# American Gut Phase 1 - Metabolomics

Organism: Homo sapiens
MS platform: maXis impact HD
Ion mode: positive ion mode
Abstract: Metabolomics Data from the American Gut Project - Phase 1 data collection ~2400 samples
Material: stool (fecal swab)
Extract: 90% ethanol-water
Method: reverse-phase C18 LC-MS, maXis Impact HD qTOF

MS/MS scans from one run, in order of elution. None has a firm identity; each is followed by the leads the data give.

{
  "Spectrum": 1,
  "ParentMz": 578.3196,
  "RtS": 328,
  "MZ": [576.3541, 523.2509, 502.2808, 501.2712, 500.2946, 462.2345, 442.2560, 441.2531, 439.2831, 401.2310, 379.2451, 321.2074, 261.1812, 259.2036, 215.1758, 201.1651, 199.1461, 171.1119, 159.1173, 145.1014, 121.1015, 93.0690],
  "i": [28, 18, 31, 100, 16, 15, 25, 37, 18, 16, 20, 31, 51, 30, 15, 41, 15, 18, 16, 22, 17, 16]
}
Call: Best ion formula, uncertain: C27H48NO12+. A better scan would help confirm this.

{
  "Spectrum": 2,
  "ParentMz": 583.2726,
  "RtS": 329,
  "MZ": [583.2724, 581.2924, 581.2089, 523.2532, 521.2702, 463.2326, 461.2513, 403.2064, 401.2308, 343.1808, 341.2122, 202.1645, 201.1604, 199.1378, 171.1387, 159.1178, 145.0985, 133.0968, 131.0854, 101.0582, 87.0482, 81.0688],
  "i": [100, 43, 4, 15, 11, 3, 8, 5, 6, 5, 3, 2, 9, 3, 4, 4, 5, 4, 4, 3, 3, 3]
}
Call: Best ion formula, uncertain: C27H44NaO12+. A better scan would help confirm this.
Assigned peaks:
- 81.0688 = C6H9+
- 101.0582 = C5H9O2+
- 131.0854 = C10H11+
- 401.2308 = C24H33O5+
- 403.2064 = C21H32NaO6+
- 463.2326 = C25H35O8+
- 521.2702 = C26H42NaO9+ (CH2O3 lost)
- 523.2532 = C27H39O10+ (H5NaO2 lost)
- 583.2724 = C27H44NaO12+ precursor

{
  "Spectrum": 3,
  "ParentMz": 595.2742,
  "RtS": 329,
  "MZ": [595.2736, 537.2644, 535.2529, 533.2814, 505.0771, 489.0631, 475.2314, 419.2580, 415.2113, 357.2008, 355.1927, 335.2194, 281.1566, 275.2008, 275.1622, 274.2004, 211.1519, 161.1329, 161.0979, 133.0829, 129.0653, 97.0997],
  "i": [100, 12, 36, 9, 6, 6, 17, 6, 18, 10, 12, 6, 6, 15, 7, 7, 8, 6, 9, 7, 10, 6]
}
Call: Best ion formula, uncertain: C30H43O12+.
Possible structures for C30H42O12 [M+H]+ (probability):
- 20-Deacetyltaxachitriene A, CC(=O)OC1=C(C)C(OC(C)=O)CC(O)C(CO)=CC(OC(C)=O)C2CC(OC(C)=O)C(C)=C(C1OC(C)=O)C2(C)C, p=0.19
- CC(=O)OCC1=CC(OC(C)=O)C2CC(O)C(C)=C(C(OC(C)=O)C(OC(C)=O)=C(C)C(O)CC1OC(C)=O)C2(C)C, p=0.11
- other, p=0.70
Assigned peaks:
- 97.0997 = C7H13+
- 275.1622 = C17H23O3+
- 275.2008 = C18H27O2+
- 281.1566 = C12H25O7+
- 335.2194 = C20H31O4+
- 355.1927 = C15H31O9+
- 415.2113 = C24H31O6+
- 419.2580 = C28H35O3+
- 475.2314 = C26H35O8+
- 535.2529 = C28H39O10+ (C2H4O2 lost)
- 537.2644 = C28H41O10+ (C2H2O2 lost)
- 595.2736 = C30H43O12+ precursor

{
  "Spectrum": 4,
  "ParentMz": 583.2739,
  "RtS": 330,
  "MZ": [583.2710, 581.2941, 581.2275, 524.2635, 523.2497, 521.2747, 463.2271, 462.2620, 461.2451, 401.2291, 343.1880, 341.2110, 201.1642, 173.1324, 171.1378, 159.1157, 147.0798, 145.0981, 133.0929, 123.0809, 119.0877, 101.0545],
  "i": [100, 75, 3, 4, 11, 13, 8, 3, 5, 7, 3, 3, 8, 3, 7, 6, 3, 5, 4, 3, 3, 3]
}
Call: Best ion formula, uncertain: C27H44NaO12+. A better scan would help confirm this.

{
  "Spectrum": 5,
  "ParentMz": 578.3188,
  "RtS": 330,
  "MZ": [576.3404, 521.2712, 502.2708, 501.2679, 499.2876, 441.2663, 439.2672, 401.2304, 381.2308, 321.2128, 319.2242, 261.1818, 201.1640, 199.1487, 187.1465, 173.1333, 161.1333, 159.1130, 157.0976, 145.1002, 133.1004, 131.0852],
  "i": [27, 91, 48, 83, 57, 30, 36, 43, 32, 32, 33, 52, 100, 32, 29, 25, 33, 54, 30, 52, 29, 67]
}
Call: Best ion formula, uncertain: C27H48NO12+. A better scan would help confirm this.

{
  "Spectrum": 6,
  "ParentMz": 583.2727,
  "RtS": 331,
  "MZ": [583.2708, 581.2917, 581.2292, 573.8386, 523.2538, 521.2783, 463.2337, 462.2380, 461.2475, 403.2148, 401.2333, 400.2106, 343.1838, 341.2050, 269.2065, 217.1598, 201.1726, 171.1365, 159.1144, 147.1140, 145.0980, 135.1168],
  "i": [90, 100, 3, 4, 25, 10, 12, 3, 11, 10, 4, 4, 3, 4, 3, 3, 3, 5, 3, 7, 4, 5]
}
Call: Best ion formula, uncertain: C27H44NaO12+. A better scan would help confirm this.

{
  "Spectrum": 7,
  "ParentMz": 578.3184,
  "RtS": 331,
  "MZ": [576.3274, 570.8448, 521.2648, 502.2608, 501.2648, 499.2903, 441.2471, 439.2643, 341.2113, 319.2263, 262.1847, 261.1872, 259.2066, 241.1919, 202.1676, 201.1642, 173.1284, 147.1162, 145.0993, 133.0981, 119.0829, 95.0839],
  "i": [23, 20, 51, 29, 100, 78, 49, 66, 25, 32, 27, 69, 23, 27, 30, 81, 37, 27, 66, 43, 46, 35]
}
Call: Best ion formula, uncertain: C27H48NO12+. A better scan would help confirm this.

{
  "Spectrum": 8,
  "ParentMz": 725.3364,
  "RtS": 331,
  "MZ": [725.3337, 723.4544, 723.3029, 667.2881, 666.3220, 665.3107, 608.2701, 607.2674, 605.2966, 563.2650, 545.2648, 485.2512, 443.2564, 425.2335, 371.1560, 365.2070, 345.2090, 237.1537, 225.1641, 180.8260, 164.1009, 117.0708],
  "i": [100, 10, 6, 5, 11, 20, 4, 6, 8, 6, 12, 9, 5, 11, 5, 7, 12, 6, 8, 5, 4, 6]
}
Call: Best ion formula, uncertain: C34H54NaO15+. A better scan would help confirm this.

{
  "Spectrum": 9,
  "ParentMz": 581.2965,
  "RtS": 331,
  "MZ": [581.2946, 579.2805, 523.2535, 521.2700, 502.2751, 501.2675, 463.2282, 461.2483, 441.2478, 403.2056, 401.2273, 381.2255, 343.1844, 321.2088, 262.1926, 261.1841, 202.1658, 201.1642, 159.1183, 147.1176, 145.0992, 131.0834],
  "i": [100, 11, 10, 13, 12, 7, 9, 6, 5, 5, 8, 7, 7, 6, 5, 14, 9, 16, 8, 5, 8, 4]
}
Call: Unknown.

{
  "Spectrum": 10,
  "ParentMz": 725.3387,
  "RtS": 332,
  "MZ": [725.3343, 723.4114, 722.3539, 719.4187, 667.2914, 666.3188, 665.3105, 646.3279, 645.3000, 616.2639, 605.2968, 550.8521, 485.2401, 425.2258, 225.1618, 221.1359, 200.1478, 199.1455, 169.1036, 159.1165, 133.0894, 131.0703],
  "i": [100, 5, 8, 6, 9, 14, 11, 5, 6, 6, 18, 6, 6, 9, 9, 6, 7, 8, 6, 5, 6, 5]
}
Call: Best ion formula, uncertain: C34H54NaO15+. A better scan would help confirm this.

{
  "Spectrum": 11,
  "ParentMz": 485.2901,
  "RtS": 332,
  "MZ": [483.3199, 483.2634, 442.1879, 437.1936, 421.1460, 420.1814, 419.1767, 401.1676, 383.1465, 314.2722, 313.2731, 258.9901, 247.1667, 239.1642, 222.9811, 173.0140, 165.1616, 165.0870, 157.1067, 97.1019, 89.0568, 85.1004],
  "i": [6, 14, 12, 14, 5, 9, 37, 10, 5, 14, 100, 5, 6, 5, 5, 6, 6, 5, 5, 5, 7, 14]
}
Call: A weak lead: LPG 16:0, C22H45O9P, [M+H]+. A better scan would help confirm this.
Assigned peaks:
- 85.1004 = C6H13+
- 239.1642 = C14H23O3+
- 247.1667 = C16H23O2+
- 313.2731 = C19H37O3+

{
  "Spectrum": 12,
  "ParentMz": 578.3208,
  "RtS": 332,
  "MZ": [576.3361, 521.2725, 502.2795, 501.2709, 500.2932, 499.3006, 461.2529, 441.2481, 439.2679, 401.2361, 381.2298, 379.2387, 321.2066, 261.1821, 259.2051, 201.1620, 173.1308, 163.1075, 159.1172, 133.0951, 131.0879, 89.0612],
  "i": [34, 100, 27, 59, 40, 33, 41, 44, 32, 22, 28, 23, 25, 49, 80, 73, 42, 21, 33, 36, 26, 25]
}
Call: Best ion formula, uncertain: C27H48NO12+. A better scan would help confirm this.
Assigned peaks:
- 173.1308 = C13H17+
- 201.1620 = C15H21+
- 259.2051 = C18H27O+
- 261.1821 = C17H25O2+
- 381.2298 = C24H31NO3+•
- 401.2361 = C17H37O10+
- 439.2679 = C24H39O7+
- 461.2529 = C26H37O7+
- 500.2932 = C26H44O9+•

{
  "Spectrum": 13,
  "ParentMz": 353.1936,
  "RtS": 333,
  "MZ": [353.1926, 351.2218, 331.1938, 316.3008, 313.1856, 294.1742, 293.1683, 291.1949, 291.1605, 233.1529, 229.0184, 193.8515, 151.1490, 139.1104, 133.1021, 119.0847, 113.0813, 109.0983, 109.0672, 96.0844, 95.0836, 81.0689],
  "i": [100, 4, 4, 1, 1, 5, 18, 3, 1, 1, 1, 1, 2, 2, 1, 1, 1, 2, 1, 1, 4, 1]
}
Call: Best ion formula, uncertain: C17H30NaO6+.

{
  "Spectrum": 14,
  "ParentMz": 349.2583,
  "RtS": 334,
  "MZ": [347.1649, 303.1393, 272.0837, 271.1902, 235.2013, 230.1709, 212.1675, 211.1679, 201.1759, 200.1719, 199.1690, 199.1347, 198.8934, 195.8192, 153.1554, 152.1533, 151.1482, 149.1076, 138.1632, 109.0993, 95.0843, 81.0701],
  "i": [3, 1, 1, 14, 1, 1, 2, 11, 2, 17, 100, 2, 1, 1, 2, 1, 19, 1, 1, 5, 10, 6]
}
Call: Likely 2-[2-[2-(2-hydroxyethoxy)ethoxy]ethoxy]ethyl decanoate, CCCCCCCCCC(=O)OCCOCCOCCOCCO (C18H36O6, [M+H]+).
Possible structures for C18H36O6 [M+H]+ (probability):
- 2-[2-[2-(2-hydroxyethoxy)ethoxy]ethoxy]ethyl decanoate, CCCCCCCCCC(=O)OCCOCCOCCOCCO, p=0.71
- other, p=0.29
Assigned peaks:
- 81.0701 = C6H9+
- 95.0843 = C7H11+
- 151.1482 = C11H19+
- 199.1690 = C12H23O2+ from *CCOC(=O)CCCCCCCCC
- 271.1902 = C15H27O4+ (C3H10O2 lost)

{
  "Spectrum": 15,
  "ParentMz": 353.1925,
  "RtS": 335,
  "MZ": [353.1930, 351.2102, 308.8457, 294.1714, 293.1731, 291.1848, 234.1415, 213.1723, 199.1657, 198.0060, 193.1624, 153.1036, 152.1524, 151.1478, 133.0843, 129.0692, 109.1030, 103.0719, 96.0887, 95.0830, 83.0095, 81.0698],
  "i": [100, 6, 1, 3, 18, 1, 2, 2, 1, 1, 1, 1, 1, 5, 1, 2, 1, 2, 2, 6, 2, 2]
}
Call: Best ion formula, uncertain: C17H30NaO6+. A better scan would help confirm this.
Assigned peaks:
- 81.0698 = C6H9+
- 83.0095 = C2H4NaO2+
- 129.0692 = C10H9+
- 133.0843 = C6H13O3+
- 151.1478 = C11H19+
- 293.1731 = C17H25O4+ (H5NaO2 lost)
- 353.1930 = C17H30NaO6+ precursor

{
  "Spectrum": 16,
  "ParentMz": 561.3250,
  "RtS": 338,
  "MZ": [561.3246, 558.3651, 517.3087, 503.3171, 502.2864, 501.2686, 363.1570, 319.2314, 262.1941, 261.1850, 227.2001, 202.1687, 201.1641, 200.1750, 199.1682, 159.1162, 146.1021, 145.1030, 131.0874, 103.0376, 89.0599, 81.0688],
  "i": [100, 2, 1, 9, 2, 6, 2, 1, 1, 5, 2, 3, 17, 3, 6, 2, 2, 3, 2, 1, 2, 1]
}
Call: Composition C26H50NaO11+; not identified further. A better scan would help confirm this.

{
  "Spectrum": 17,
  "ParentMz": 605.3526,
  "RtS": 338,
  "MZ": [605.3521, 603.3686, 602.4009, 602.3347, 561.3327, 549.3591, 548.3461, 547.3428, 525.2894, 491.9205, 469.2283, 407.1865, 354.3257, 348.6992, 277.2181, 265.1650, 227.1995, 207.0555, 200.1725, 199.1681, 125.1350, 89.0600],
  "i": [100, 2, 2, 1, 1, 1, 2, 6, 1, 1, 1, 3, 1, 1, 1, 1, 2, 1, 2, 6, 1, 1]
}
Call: Fragments with one fitting formula: 89.0600 C4H9O2+. Commonly read as 89.0600 (polyethylene glycol unit), though other structures fit.

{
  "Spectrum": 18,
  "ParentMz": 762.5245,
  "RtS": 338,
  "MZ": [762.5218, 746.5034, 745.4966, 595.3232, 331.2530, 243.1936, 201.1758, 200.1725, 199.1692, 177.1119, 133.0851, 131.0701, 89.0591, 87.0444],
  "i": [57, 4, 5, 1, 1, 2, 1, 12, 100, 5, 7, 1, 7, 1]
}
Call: Likely CCCCCCCCCC(=O)OCCOCCOCCOCCOCCOCCOCCOCCOCCOCCOCCOCCOCCO (C36H72O15, [M+NH4]+). Likely class: Fatty Acyls.
Possible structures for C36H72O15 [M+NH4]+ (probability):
- CCCCCCCCCC(=O)OCCOCCOCCOCCOCCOCCOCCOCCOCCOCCOCCOCCOCCO, p=0.73
- other, p=0.27
Assigned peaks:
- 89.0591 = C4H9O2+ from *CCOCCO
- 133.0851 = C6H13O3+ from *CCOCCOCCO
- 199.1692 = C12H23O2+ from *CCOC(=O)CCCCCCCCC
- 762.5218 = C36H76NO15+ precursor

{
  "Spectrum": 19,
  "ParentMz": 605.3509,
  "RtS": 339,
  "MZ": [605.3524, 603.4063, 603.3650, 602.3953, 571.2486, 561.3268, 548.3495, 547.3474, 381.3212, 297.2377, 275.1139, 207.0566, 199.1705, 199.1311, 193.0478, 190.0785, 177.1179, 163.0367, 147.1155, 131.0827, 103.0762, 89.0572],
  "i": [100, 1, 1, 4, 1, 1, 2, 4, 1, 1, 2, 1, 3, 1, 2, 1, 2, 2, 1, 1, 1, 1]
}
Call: Fragments with one fitting formula: 147.1155 C11H15+.

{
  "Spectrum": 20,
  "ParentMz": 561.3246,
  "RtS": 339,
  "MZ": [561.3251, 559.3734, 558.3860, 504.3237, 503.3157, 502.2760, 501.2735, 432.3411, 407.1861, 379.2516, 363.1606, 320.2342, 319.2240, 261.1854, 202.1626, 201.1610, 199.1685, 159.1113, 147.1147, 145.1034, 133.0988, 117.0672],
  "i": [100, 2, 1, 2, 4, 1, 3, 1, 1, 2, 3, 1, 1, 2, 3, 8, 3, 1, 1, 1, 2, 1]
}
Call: Tentatively CCCCCCCCCC(=O)OCCOCCOCCOCCOCCOCCOCCOCC(=O)O (C26H50O11, [M+Na]+). A better scan would help confirm this.
Possible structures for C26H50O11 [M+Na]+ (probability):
- CCCCCCCCCC(=O)OCCOCCOCCOCCOCCOCCOCCOCC(=O)O, p=0.68
- other, p=0.32
Assigned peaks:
- 199.1685 = C12H23O2+
- 319.2240 = C18H32NaO3+
- 363.1606 = C14H28NaO9+
- 407.1861 = C16H32NaO10+
- 561.3251 = C26H50NaO11+ precursor

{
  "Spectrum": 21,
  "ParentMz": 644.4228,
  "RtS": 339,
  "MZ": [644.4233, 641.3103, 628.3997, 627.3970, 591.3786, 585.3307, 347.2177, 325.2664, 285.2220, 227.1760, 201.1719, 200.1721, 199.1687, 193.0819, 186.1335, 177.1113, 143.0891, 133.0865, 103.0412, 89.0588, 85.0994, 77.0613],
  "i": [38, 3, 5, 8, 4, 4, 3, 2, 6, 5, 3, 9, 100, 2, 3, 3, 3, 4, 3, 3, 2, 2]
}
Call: Best ion formula, uncertain: C30H62NO13+. A better scan would help confirm this.
Assigned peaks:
- 199.1687 = C12H23O2+
- 644.4233 = C30H62NO13+ precursor

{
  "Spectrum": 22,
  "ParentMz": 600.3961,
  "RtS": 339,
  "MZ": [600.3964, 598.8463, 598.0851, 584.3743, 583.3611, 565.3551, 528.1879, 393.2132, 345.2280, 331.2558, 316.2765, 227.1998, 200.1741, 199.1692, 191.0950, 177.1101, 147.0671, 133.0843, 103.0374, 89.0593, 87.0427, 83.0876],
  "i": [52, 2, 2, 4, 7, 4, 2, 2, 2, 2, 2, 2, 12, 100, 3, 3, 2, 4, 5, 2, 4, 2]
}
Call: Likely CCCCCCCCCC(=O)OCCOCCOCCOCCOCCOCCOCCOCCOCC(=O)O (C28H54O12, [M+NH4]+). Likely class: Carboxylic acids and derivatives.
Possible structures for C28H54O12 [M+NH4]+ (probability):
- CCCCCCCCCC(=O)OCCOCCOCCOCCOCCOCCOCCOCCOCC(=O)O, p=0.77
- other, p=0.23
Assigned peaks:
- 133.0843 = C6H13O3+
- 199.1692 = C12H23O2+ from *CCOC(=O)CCCCCCCCC
- 600.3964 = C28H58NO12+ precursor
